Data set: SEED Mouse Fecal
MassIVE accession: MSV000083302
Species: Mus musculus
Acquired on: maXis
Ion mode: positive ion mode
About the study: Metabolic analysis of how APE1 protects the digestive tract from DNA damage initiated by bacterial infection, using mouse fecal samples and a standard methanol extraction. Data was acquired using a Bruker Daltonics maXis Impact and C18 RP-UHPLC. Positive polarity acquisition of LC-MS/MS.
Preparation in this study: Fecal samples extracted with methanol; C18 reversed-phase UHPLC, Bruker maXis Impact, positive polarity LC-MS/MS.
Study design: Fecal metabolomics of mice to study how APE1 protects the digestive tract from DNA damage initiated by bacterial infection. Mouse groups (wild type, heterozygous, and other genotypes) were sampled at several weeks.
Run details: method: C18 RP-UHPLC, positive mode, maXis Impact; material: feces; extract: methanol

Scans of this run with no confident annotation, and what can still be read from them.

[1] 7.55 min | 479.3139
strong (>30%): 479.3133 [precursor]
medium (5-30%): 123.0427 [C5H8NaO2+] 477.3196 123.0804 [C8H11O+] 477.3503 181.0853 [C8H14NaO3+] 395.2578 [C24H36NaO3+ (C5H8O lost)] 109.1018 [C8H13+] 137.0585 [C6H10NaO2+] 135.1159 113.0611 [C6H9O2+] 327.1892 179.0691 [C8H12NaO3+] 477.2828
Annotation: Tentative composition C29H44NaO4+. This spectrum alone may not be enough to confirm it. Confidence 0.52.

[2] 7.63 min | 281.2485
strong (>30%): 95.0864 [C7H11+] 81.0708 [C6H9+] 67.0551 [C5H7+] 109.1021 [C8H13+] 93.0704 [C7H9+]
medium (5-30%): 123.1180 [C9H15+] 107.0868 [C8H11+] 79.0543 [C6H7+] 135.1180 [C10H15+] 133.1019 [C10H13+] 105.0707 [C8H9+] 97.0651 [C6H9O+] 131.0873 123.0795
Annotation: Tentatively the lipid FA 18:1;O (C18H34O3, [M+H-H2O]+). Confidence 0.56.

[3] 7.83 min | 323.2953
strong (>30%): 323.2959 [precursor]
medium (5-30%): 225.1867 [C14H25O2+ (C7H14 lost)] 239.2047
weak (<5%): 109.1020 [C8H13+] 123.0817 [C8H11O+] 109.0663 [C7H9O+] 173.1335 [C13H17+] 137.0981 237.1859 [C15H25O2+ (C6H14 lost)] 95.0874 211.1719 121.1011 [C9H13+] 125.0581 133.1010 [C10H13+]
Annotation: Tentative composition C21H39O2+. This spectrum alone may not be enough to confirm it. Confidence 0.60.

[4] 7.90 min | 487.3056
strong (>30%): 197.0814 [C10H13O4+]
medium (5-30%): 123.0427 198.0841 121.1026 [C9H13+] 95.0852 [C7H11+] 209.0794 135.1179 [C10H15+] 123.0830 237.1129 [C13H17O4+] 181.0834 195.1007 137.0589 223.0966 [C12H15O4+] 281.1354
Annotation: Tentative composition C29H43O6+. A better scan would help confirm this. Confidence 0.81.

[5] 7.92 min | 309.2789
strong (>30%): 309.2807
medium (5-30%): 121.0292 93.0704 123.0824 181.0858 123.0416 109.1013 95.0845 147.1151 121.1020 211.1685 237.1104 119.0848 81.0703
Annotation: Ion formula C20H37O2+; adduct and structure open.

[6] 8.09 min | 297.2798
strong (>30%): 135.1183 [C10H15+] 121.1019 [C9H13+] 93.0711 [C7H9+] 107.0865 [C8H11+] 95.0866 [C7H11+] 149.1329 [C11H17+] 81.0708 [C6H9+] 97.1021 [C7H13+] 97.0659 [C6H9O+] 83.0866 [C6H11+] 163.1498 [C12H19+] 109.1021 [C8H13+] 69.0709 [C5H9+] 247.2402
Annotation: Likely formula C19H36O2 ([M+H]+, ion C19H37O2+). Likely class: Fatty Acyls. Confidence 0.82.

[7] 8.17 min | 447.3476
strong (>30%): 447.3474 [precursor]
medium (5-30%): 195.0659 [C10H11O4+] 223.0975 [C12H15O4+] 209.0819 [C11H13O4+] 237.1120 251.1281 [C14H19O4+] 265.1442 [C15H21O4+] 181.0500 [C9H9O4+] 238.1172 321.2061 [C19H29O4+] 279.1585
weak (<5%): 293.1747 307.1917 [C18H27O4+] 335.2200
Annotation: Tentative composition C28H47O4+. Confidence 0.75.

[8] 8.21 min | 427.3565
strong (>30%): 165.0912 [C10H13O2+]
medium (5-30%): 163.1120 [C11H15O+] 177.0912 [C11H13O2+] 205.1222 123.0429 191.1084 [C12H15O2+] 137.0967 [C9H13O+] 149.0977 [C10H13O+] 203.1077 [C13H15O2+] 237.1109 204.1129 166.0954 219.1400 [C14H19O2+] 231.1376
Annotation: Likely formula C29H46O2 ([M+H]+, ion C29H47O2+). Confidence 0.71.

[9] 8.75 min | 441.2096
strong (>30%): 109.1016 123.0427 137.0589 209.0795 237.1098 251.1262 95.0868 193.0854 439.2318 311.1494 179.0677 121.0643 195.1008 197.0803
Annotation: Small ions: 109.1016 C8H13+, 95.0868 C7H11+.

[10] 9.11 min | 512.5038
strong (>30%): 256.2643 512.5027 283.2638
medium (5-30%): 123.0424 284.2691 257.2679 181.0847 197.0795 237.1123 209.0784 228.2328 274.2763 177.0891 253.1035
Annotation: Ranked ion formulas (unconfirmed): C32H66NO3+ 0.53. Under C32H66NO3+: fragment formulas: 283.2638 C18H35O2+, 274.2763 C16H36NO2+, 256.2643 C16H34NO+, 228.2328 C14H30NO+.

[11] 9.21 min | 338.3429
strong (>30%): 83.0867 [C6H11+] 97.1021 [C7H13+] 135.1177 [C10H15+] 121.1018 [C9H13+] 338.3421 [precursor] 114.0924 [C6H12NO+] 95.0870 [C7H11+] 149.1331 [C11H17+] 100.0766 [C5H10NO+] 109.1024 [C8H13+] 93.0709 [C7H9+] 69.0708 [C5H9+] 107.0858 [C8H11+] 111.0815 [C7H11O+]
Annotation: Likely formula C22H43NO ([M+H]+, ion C22H44NO+). Likely class: Fatty Acyls. Confidence 0.96.

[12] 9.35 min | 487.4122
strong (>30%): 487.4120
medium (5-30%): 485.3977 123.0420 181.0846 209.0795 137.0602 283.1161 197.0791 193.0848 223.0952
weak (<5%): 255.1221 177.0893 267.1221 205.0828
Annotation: Unknown.

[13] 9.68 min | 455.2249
strong (>30%): 187.0372 123.0420 [C5H8NaO2+] 193.0847 [C9H14NaO3+] 209.0781 181.0850 [C8H14NaO3+] 223.0937
medium (5-30%): 267.1204 [C12H20NaO5+] 197.0794 [C8H14NaO4+] 235.1333 [C14H19O3+] 237.1112 [C11H18NaO4+] 221.1193 [C13H17O3+] 179.0664 453.2177 123.0824
Annotation: Likely formula C21H36O9 ([M+Na]+, ion C21H36NaO9+). Confidence 0.79.

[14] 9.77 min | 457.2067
strong (>30%): 123.0430 [C5H8NaO2+] 137.0580 [C6H10NaO2+] 197.0805 [C8H14NaO4+] 181.0832 209.0792 [C9H14NaO4+] 255.1212 [C11H20NaO5+] 267.1212 [C12H20NaO5+] 193.0855 [C9H14NaO3+] 179.0694 [C8H12NaO3+]
medium (5-30%): 237.1109 [C11H18NaO4+] 455.3324 123.0829 455.2289 269.1388
Annotation: Likely formula C20H34O10 ([M+Na]+, ion C20H34NaO10+). A better scan would help confirm this. Confidence 0.79.

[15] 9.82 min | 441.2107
strong (>30%): 123.0421 [C5H8NaO2+] 197.0784 137.0573 [C6H10NaO2+] 255.1210 [C11H20NaO5+] 193.0832 195.1009 [C9H16NaO3+] 181.0849 [C8H14NaO3+] 237.1093 209.0783 123.0807 [C8H11O+] 183.0627
medium (5-30%): 235.1299 267.1207 [C12H20NaO5+] 177.0926 [C11H13O2+]
Annotation: Likely formula C20H34O9 ([M+Na]+, ion C20H34NaO9+). A better scan would help confirm this. Confidence 0.81.

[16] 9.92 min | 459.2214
strong (>30%): 123.0425 [C5H8NaO2+] 137.0583 [C6H10NaO2+] 255.1217 [C11H20NaO5+] 197.0798 [C8H14NaO4+] 181.0841 [C8H14NaO3+] 195.0993 [C9H16NaO3+] 183.0627 237.1124 [C13H17O4+]
medium (5-30%): 123.0816 [C8H11O+] 269.1348 223.0954 [C10H16NaO4+] 121.0631 [C6H10NaO+] 267.1222 [C12H20NaO5+] 209.0803 [C9H14NaO4+]
Annotation: Tentative composition C20H36NaO10+. This ion alone may not settle the call. Confidence 0.86.

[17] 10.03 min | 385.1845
strong (>30%): 255.1220 [C11H20NaO5+] 123.0416 [C5H8NaO2+] 183.0634 [C7H12NaO4+] 137.0585 [C6H10NaO2+] 237.1124 181.0860 [C10H13O3+] 197.0793 [C8H14NaO4+]
medium (5-30%): 121.0637 [C6H10NaO+] 179.1049 [C9H16NaO2+] 123.0814 [C8H11O+] 177.0895 [C9H14NaO2+] 383.2083 165.0529 [C7H10NaO3+] 211.0956 [C9H16NaO4+]
Annotation: Tentative composition C17H30NaO8+. Confidence 0.60.

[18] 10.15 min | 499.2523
strong (>30%): 123.0426 [C5H8NaO2+] 237.1102 [C11H18NaO4+] 255.1219 [C11H20NaO5+] 181.0838 [C8H14NaO3+] 209.0788 [C9H14NaO4+] 197.0782 137.0576 [C6H10NaO2+] 497.2661 121.0625 [C6H10NaO+]
medium (5-30%): 223.0942 [C10H16NaO4+] 251.1250 179.0684 [C8H12NaO3+] 295.1524 [C14H24NaO5+] 183.0633 [C7H12NaO4+]
Annotation: Tentative composition C23H40NaO10+. A better scan would help confirm this. Confidence 0.73.

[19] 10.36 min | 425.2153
strong (>30%): 123.0425 [C5H8NaO2+] 237.1093 181.0844 [C8H14NaO3+] 193.0841 [C9H14NaO3+] 255.1194 423.2349 295.1529 [C14H24NaO5+] 209.0804 [C9H14NaO4+] 177.0887 [C9H14NaO2+] 235.1317 [C12H20NaO3+] 183.0639 [C7H12NaO4+]
medium (5-30%): 425.2136 [precursor] 137.0587 [C6H10NaO2+] 223.0959 [C10H16NaO4+]
Annotation: Likely formula C20H34O8 ([M+Na]+, ion C20H34NaO8+). A better scan would help confirm this. Confidence 0.85.

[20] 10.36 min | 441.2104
strong (>30%): 123.0430 [C5H8NaO2+] 255.1208 [C11H20NaO5+] 237.1101 [C11H18NaO4+] 193.0849 [C9H14NaO3+] 137.0587 [C6H10NaO2+] 181.0847 [C8H14NaO3+] 251.1263 [C12H20NaO4+] 209.0781 197.0807 439.2293 183.0650 235.1317 [C12H20NaO3+] 177.0887 [C9H14NaO2+]
medium (5-30%): 295.1561 [C16H23O5+]
Annotation: Likely formula C20H34O9 ([M+Na]+, ion C20H34NaO9+). A better scan would help confirm this. Confidence 0.81.

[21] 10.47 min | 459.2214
strong (>30%): 123.0423 [C5H8NaO2+] 255.1202 197.0792 [C8H14NaO4+] 181.0831 137.0582 [C6H10NaO2+] 183.0630 [C7H12NaO4+]
medium (5-30%): 237.1078 269.1357 179.0689 [C8H12NaO3+] 329.1586 [C14H26NaO7+] 193.0855 [C9H14NaO3+] 195.0991 313.1637 [C14H26NaO6+] 209.0777
Annotation: Tentative composition C20H36NaO10+. This ion alone may not settle the call. Confidence 0.87.

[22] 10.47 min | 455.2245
strong (>30%): 123.0422 [C5H8NaO2+] 209.0792 [C9H14NaO4+] 193.0848 [C9H14NaO3+] 181.0831 197.0796 [C8H14NaO4+] 255.1217 [C11H20NaO5+] 267.1181 237.1109 [C11H18NaO4+]
medium (5-30%): 137.0580 [C6H10NaO2+] 121.0632 [C6H10NaO+] 195.0994 [C9H16NaO3+] 251.1241 253.1056 [C11H18NaO5+] 163.0731 [C8H12NaO2+]
Annotation: Likely formula C21H36O9 ([M+Na]+, ion C21H36NaO9+). A better scan would help confirm this. Confidence 0.72.

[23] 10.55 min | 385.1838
strong (>30%): 255.1202 183.0634 [C7H12NaO4+] 123.0422 [C5H8NaO2+] 181.0846 [C8H14NaO3+] 197.0782 195.1008 [C9H16NaO3+] 237.1099 [C11H18NaO4+]
medium (5-30%): 121.0628 [C6H10NaO+] 137.0578 [C6H10NaO2+] 223.0942 [C10H16NaO4+] 221.1151 [C11H18NaO3+] 138.0649 385.1834 [precursor] 125.0216 [C4H6NaO3+]
Annotation: Tentative composition C17H30NaO8+. Confidence 0.60.

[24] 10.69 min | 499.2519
strong (>30%): 123.0428 [C5H8NaO2+] 181.0843 [C8H14NaO3+] 237.1105 [C11H18NaO4+] 255.1213 [C11H20NaO5+] 223.0944 [C10H16NaO4+] 195.1004 [C9H16NaO3+] 209.0791 [C9H14NaO4+] 137.0568 197.0800 [C8H14NaO4+] 295.1515 497.2734
medium (5-30%): 177.0882 183.0634 [C7H12NaO4+] 251.1263 [C12H20NaO4+]
Annotation: Tentative composition C23H40NaO10+. A better scan would help confirm this. Confidence 0.73.

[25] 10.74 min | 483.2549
strong (>30%): 123.0424 [C5H8NaO2+] 237.1089 181.0836 [C8H14NaO3+] 209.0806 [C9H14NaO4+] 255.1195 [C20H15+] 137.0581 [C6H10NaO2+] 235.1306 [C12H20NaO3+] 483.2538 [precursor]
medium (5-30%): 223.0949 [C10H16NaO4+] 193.0851 [C9H14NaO3+] 197.0793 [C8H14NaO4+] 221.1148 [C11H18NaO3+] 481.2529 179.0683 [C8H12NaO3+]
Annotation: Tentative composition C23H40NaO9+. A better scan would help confirm this. Confidence 0.56.

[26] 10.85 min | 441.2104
strong (>30%): 123.0419 [C5H8NaO2+] 237.1109 [C11H18NaO4+] 181.0849 [C8H14NaO3+] 255.1207 [C11H20NaO5+] 251.1260 [C12H20NaO4+] 197.0779 209.0789 [C9H14NaO4+] 193.0852 [C9H14NaO3+] 179.0690 [C8H12NaO3+]
medium (5-30%): 195.0986 137.0579 [C6H10NaO2+] 121.0644 183.0650 439.2368
Annotation: Likely formula C20H34O9 ([M+Na]+, ion C20H34NaO9+). A better scan would help confirm this. Confidence 0.78.

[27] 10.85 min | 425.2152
strong (>30%): 123.0424 [C5H8NaO2+] 181.0859 [C10H13O3+] 237.1119 [C11H18NaO4+] 295.1535 [C14H24NaO5+] 179.0687 [C8H12NaO3+] 223.0952 [C10H16NaO4+] 195.1010 [C9H16NaO3+] 251.1268 [C12H20NaO4+] 425.2124 193.0848 [C9H14NaO3+] 255.1213 [C11H20NaO5+] 209.0789 [C9H14NaO4+] 183.0630 [C7H12NaO4+] 423.2108
Annotation: Likely formula C20H34O8 ([M+Na]+, ion C20H34NaO8+). Confidence 0.88.

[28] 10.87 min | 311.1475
strong (>30%): 181.0841 [C8H14NaO3+] 183.0635 [C7H12NaO4+] 123.0424 [C5H8NaO2+]
medium (5-30%): 309.1672 309.1301 163.0739 [C8H12NaO2+] 253.1403 311.1484 [precursor] 179.0672 251.1277 [C12H20NaO4+ (C2H4O2 lost)] 237.1101 [C11H18NaO4+ (C3H6O2 lost)] 125.0225 [C4H6NaO3+] 221.1140 193.0845 [C9H14NaO3+]
Annotation: Tentative composition C14H24NaO6+. This spectrum alone may not be enough to confirm it. Confidence 0.69.

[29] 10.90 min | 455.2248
strong (>30%): 123.0429 [C5H8NaO2+] 181.0836 [C8H14NaO3+] 209.0791 [C9H14NaO4+] 193.0830 237.1102 [C11H18NaO4+] 137.0574 [C6H10NaO2+] 251.1260 [C12H20NaO4+] 223.0952 [C10H16NaO4+] 455.2232 [precursor] 197.0794 [C8H14NaO4+]
medium (5-30%): 165.0521 255.1203 [C11H20NaO5+] 235.1306 [C12H20NaO3+] 221.1161 [C11H18NaO3+]
Annotation: Likely formula C21H36O9 ([M+Na]+, ion C21H36NaO9+). A better scan would help confirm this. Confidence 0.71.
